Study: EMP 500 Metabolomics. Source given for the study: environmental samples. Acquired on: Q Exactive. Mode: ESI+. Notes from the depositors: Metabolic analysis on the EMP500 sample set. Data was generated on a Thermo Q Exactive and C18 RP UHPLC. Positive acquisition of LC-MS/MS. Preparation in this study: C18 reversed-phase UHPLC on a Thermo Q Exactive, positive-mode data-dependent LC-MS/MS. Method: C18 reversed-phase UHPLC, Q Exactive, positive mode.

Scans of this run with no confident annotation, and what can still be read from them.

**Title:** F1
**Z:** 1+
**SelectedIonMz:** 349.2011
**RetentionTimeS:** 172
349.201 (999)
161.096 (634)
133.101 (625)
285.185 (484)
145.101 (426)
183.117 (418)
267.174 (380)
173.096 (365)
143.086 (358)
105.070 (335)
Likely formula C20H28O5 ([M+H]+, ion C20H29O5+). (p = 0.84)

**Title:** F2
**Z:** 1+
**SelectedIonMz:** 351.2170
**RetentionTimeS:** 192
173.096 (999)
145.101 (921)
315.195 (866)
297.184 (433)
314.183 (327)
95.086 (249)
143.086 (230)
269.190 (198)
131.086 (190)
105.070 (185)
Likely formula C20H30O5 ([M+H]+, ion C20H31O5+). (p = 0.82)

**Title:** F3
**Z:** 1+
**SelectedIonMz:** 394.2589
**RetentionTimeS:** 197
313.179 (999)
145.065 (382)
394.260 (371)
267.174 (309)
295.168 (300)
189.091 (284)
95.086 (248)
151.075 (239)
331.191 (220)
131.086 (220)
Best ion formula, uncertain: C22H36NO5+. (p = 0.81)

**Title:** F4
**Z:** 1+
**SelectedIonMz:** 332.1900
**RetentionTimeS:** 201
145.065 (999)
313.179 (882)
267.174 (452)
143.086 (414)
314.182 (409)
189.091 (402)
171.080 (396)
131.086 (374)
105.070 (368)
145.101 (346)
By mass alone: 143.086 C11H11+, 131.086 C10H11+, 105.070 C8H9+.

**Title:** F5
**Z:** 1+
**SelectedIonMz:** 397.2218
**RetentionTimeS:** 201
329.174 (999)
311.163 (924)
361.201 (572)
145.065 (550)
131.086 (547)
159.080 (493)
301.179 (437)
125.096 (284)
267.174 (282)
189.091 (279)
Likely formula C21H32O7 ([M+H]+, ion C21H33O7+). (p = 0.77)

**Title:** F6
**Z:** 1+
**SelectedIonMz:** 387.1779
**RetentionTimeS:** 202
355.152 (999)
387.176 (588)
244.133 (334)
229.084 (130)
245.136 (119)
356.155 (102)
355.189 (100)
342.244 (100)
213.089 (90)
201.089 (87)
Best ion formula, uncertain: C20H28NaO6+. (p = 0.83)

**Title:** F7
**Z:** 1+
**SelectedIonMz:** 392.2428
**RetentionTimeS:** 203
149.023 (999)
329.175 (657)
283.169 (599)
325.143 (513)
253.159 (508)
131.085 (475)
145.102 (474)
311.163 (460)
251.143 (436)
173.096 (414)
Best ion formula, uncertain: C22H34NO5+. (p = 0.75)

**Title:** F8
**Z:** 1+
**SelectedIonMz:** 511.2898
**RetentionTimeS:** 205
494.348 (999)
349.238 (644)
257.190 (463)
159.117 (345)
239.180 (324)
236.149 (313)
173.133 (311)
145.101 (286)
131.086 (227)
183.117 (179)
Ion formula C27H43O9+; adduct and structure open. (p = 0.99)

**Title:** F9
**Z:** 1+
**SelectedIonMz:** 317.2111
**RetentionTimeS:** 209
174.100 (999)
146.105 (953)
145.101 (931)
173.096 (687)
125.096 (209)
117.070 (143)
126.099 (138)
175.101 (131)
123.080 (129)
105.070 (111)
Ion formula C20H29O3+; adduct and structure open. Much of the strong signal is not assigned to this ion.

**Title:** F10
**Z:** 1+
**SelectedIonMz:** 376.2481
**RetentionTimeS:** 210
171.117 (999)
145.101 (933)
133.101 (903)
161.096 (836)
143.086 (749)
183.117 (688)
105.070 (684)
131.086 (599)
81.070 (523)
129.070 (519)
Tentative formulas, best first: C22H34NO4+ 0.86. By mass alone: 171.117 C13H15+, 145.101 C11H13+, 133.101 C10H13+.

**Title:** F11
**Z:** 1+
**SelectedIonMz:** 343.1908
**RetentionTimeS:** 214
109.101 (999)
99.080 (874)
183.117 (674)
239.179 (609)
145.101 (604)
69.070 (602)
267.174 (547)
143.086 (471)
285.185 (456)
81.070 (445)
Best ion formula, uncertain: C21H27O4+. (p = 0.76)

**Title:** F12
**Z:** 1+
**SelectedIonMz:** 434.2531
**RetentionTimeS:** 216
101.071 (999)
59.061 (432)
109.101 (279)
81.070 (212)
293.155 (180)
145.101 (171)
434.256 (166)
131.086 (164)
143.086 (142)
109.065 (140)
Best ion formula, uncertain: C24H36NO6+. (p = 0.59)

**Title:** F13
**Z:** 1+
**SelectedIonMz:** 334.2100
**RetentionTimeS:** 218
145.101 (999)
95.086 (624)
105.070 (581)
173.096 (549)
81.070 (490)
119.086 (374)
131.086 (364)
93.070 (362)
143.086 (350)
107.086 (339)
Best ion formula, uncertain: C20H29O4+. The selected precursor is its M+1 isotope peak. (p = 0.76)

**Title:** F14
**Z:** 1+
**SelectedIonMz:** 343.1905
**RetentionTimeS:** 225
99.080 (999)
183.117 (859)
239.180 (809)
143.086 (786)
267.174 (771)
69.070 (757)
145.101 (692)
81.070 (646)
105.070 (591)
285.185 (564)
Best ion formula, uncertain: C21H27O4+. (p = 0.76)

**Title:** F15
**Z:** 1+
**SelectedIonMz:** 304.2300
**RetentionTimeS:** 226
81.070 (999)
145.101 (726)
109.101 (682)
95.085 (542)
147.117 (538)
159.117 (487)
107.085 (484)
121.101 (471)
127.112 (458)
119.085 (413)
Tentative formulas, best first: C16H34NO2S+ 0.25. By mass alone: 95.085 C7H11+, 81.070 C6H9+.

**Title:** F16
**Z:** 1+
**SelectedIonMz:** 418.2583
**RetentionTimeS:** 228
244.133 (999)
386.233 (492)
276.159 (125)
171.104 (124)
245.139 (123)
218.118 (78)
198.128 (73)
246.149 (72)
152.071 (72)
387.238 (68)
Likely formula C24H35NO5 ([M+H]+, ion C24H36NO5+). (p = 0.85)

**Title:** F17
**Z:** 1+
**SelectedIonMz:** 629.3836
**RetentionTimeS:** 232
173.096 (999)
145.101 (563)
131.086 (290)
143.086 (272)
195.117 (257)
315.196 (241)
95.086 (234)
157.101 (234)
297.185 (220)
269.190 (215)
Best ion formula, uncertain: C40H53O6+. (p = 0.63)

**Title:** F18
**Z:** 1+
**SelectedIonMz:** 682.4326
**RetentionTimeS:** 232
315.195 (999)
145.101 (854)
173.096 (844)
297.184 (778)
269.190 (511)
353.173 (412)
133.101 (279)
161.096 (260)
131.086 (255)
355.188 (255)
By mass alone: 145.101 C11H13+, 133.101 C10H13+, 131.086 C10H11+.

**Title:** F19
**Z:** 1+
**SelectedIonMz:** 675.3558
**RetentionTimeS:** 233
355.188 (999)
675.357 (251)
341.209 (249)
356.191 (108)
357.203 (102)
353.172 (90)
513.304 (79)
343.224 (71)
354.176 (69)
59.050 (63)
By mass alone: 59.050 C3H7O+.

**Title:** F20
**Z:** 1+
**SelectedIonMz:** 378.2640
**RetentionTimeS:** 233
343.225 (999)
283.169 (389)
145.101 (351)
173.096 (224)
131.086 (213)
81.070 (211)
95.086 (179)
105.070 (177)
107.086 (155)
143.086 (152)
Likely formula C22H32O4 ([M+NH4]+, ion C22H36NO4+). (p = 0.85).
Chance of each structure for C22H32O4 [M+NH4]+: 0.46 Iloprost, CC#CCC(C)C(O)C=CC1C(O)CC2CC(=CCCCC(=O)O)CC21; 0.54 not listed

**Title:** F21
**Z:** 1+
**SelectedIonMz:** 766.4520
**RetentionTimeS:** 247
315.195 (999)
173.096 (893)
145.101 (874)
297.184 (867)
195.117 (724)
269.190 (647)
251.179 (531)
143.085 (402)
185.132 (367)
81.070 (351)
Likely formula C22H30O5 ([2M+NH4]+, ion C44H64NO10+). This ion alone may not settle the call. (p = 0.75)

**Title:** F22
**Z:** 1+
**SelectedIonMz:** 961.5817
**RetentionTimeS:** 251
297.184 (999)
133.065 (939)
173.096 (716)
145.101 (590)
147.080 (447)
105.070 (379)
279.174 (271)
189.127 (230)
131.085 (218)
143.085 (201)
By mass alone: 145.101 C11H13+, 131.085 C10H11+, 105.070 C8H9+.

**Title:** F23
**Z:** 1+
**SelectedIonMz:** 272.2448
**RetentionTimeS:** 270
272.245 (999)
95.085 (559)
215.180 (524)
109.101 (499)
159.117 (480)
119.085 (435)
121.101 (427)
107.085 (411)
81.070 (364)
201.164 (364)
Best ion formula, uncertain: C20H31+. The selected precursor is its M+1 isotope peak. (p = 0.51)

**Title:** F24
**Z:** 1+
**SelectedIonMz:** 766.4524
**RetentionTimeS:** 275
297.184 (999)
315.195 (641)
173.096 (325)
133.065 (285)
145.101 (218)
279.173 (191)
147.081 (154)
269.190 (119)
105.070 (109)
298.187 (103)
Likely formula C22H30O5 ([2M+NH4]+, ion C44H64NO10+). This ion alone may not settle the call. (p = 0.88)

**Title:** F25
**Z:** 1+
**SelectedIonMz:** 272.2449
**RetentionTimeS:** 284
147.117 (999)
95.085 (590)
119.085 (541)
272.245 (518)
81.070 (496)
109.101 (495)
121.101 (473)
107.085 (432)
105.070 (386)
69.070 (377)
Best ion formula, uncertain: C20H31+. The selected precursor is its M+1 isotope peak. (p = 0.78)

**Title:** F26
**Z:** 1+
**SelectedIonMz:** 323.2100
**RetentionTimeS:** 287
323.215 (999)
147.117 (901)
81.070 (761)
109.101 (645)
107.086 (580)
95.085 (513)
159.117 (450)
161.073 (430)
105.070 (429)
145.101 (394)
Tentative formulas, best first: C21H27N2O+ 0.28. By mass alone: 147.117 C11H15+, 109.101 C8H13+, 81.070 C6H9+.

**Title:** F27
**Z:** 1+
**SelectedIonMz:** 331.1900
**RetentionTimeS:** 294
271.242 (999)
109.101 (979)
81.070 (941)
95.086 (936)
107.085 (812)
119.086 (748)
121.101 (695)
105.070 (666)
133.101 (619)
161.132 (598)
Likely formula C20H26O4 ([M+H]+, ion C20H27O4+). A better scan would help confirm this. (p = 0.81)

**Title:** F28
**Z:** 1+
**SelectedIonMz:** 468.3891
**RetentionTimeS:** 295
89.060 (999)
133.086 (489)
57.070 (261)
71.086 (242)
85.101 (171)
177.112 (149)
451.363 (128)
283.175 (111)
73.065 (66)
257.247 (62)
[M+NH4]+ of C24H50O7; a weak lead is Hexaethylene glycol monododecyl ether, CCCCCCCCCCCCOCCOCCOCCOCCOCCOCCO or something close to it. (p = 0.57).
Chance of each structure for C24H50O7 [M+NH4]+: 0.57 Hexaethylene glycol monododecyl ether, CCCCCCCCCCCCOCCOCCOCCOCCOCCOCCO; 0.43 not listed

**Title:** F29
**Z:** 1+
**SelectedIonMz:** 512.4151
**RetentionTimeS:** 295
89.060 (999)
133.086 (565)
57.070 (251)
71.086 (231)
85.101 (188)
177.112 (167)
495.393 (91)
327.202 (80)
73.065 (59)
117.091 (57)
[M+NH4]+ of C26H54O8; a weak lead is Dodecylheptaglycol, CCCCCCCCCCCCOCCOCCOCCOCCOCCOCCOCCO or something close to it. (p = 0.54).
Chance of each structure for C26H54O8 [M+NH4]+: 0.54 Dodecylheptaglycol, CCCCCCCCCCCCOCCOCCOCCOCCOCCOCCOCCO; 0.46 not listed

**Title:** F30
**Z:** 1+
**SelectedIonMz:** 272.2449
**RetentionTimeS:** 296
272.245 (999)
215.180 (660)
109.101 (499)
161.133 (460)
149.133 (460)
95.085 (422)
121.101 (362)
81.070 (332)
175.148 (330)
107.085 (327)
Best ion formula, uncertain: C20H31+. The selected precursor is its M+1 isotope peak. (p = 0.78)

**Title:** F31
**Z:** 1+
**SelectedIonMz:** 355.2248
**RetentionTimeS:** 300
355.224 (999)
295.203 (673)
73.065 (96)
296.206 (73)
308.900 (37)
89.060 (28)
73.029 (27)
Best ion formula, uncertain: C21H32NaO3+. (p = 0.51)

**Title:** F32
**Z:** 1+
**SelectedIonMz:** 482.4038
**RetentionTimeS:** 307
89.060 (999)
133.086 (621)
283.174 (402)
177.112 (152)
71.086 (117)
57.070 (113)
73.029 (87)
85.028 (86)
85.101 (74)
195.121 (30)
Likely formula C25H52O7 ([M+NH4]+, ion C25H56NO7+). (p = 0.86).
Chance of each structure for C25H52O7 [M+NH4]+: 0.27 CCCCCCCCCCCCCOCCOCCOCCOCCOCCOCCO; 0.08 CCCCCCCCCCCC(C)OCCOCCOCCOCCOCCOCCO (in silico); 0.65 not listed

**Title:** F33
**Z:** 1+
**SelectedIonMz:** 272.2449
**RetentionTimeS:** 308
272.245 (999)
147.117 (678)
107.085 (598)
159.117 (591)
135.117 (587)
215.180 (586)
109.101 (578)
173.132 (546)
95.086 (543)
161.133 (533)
Ion formula C20H31+; adduct and structure open. The selected precursor is its M+1 isotope peak. (p = 0.98)

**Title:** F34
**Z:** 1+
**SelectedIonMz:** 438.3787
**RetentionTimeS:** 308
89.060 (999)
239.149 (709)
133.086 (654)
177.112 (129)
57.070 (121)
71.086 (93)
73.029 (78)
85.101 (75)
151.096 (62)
Likely formula C23H48O6 ([M+NH4]+, ion C23H52NO6+). (p = 0.89).
Chance of each structure for C23H48O6 [M+NH4]+: 0.20 2-[2-[2-[2-(2-tridecoxyethoxy)ethoxy]ethoxy]ethoxy]ethanol, CCCCCCCCCCCCCOCCOCCOCCOCCOCCO; 0.11 CCCCCCCCCCCC(C)OCCOCCOCCOCCOCCO (in silico); 0.69 not listed
